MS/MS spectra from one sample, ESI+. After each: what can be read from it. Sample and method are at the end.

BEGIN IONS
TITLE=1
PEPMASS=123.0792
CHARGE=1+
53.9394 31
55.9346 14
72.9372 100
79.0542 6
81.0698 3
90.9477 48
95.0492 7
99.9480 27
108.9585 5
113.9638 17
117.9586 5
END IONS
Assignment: Assigned ions: 95.0492 C6H7O+, 79.0542 C6H7+. Best ion formula, uncertain: C8H11O+. Much of the strong signal is not assigned to this ion. tR 1.0 min.

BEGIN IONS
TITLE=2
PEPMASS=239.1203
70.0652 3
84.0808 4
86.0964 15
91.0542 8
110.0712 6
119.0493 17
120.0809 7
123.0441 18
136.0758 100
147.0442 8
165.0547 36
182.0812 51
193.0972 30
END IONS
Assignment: Small ions: 136.0758 C8H10NO+, 120.0809 C8H10N+, 91.0542 C7H7+, 86.0964 C5H12N+. Commonly read as 136.0758 (tyrosine immonium), though other structures fit. Formula: undetermined. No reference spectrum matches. tR 1.1 min.

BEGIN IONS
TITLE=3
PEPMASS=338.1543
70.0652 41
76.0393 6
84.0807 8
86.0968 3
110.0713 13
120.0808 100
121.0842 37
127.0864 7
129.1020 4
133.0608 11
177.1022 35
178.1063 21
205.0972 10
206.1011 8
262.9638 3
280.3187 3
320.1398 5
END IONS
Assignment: Small ions: 127.0864 C6H11N2O+, 120.0808 C8H10N+, 110.0713 C5H8N3+, 84.0807 C5H10N+, 70.0652 C4H8N+. Commonly read as 120.0808 (phenylalanine immonium), 70.0652 (proline immonium), though other structures fit. Formula: undetermined. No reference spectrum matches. tR 2.8 min.

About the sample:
Species: Homo sapiens
Instrument: Q Exactive
Clinical group: cystic fibrosis
Treatment: before Trikafta
Data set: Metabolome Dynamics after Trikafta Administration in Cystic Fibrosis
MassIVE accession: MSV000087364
